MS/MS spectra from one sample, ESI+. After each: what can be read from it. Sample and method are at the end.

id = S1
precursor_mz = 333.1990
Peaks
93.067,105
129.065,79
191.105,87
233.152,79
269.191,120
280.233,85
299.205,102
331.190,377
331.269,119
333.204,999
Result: No confident match or formula. RT 4.9 min.

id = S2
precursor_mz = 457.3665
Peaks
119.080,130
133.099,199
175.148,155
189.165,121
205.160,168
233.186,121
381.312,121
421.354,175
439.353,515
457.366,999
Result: The ion is C30H49O3+. RT 5.2 min.

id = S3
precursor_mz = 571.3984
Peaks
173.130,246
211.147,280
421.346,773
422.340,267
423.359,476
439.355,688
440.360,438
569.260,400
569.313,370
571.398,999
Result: Ion formula probably C35H55O6+. RT 5.0 min.
Structure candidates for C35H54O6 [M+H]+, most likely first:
  CC1(C)CCC2(C(=O)O)CCC3(C)C(=CCC4C5(C)CCC(OC(=O)CCCC(=O)O)C(C)(C)C5CCC43C)C2C1 20%
  C=C(C)C1CCC2(C(=O)O)CCC3(C)C(CCC4C5(C)CCC(OC(=O)CC(C)C(=O)O)C(C)(C)C5CCC43C)C12 8%
  CC1(C)CCC2(C(=O)O)CCC3(C)C(=C2C1)CCC1C2(C)CCC(OC(=O)CCCC(=O)O)C(C)(C)C2CCC13C 7%
  C=C(C)C1CCC2(C(=O)O)CCC3(C)C(CCC4C5(C)CCC(OC(=O)C(C)CC(=O)O)C(C)(C)C5CCC43C)C12 7%
  none of these 58%
Assigned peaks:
  173.130 = C13H17+
  211.147 = C16H19+
  421.346 = C30H45O+
  423.359 = C30H47O+
  439.355 = C30H47O2+
  571.398 = precursor

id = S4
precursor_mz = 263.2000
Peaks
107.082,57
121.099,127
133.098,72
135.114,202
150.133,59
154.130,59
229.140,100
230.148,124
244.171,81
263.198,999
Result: Ion formula probably C17H27O2+. This spectrum alone may not be enough to confirm it. RT 5.7 min.

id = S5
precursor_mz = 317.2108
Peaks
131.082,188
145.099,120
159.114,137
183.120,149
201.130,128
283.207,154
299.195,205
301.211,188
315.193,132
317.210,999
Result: Ion formula probably C20H29O3+. RT 5.4 min.

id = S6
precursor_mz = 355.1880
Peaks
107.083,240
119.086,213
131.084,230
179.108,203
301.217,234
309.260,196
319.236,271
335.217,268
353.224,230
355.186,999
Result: The ion is C20H28NaO4+. Another ion of the same compound would help confirm this. RT 5.2 min.

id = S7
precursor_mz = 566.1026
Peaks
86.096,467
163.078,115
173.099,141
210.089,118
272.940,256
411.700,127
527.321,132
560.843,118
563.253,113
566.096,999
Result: Fragments with one fitting formula: 86.096 C5H12N+. Possible markers: 86.096 (leucine or isoleucine immonium). RT 4.5 min.

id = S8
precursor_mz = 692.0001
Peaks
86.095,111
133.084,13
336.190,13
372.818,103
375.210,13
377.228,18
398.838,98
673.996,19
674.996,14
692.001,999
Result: Losses from the precursor: H2O to 673.996. Fragments with one fitting formula: 86.095 C5H12N+. Possible markers: 86.095 (leucine or isoleucine immonium). RT 4.8 min.

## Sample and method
Species: Homo sapiens
Acquired on: maXis
Study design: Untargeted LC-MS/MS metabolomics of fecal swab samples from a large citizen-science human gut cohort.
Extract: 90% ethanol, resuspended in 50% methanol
Material: feces
Clinical group: unhealthy (not otherwise specified)
Dataset: AmericanGut3K dataset
Repository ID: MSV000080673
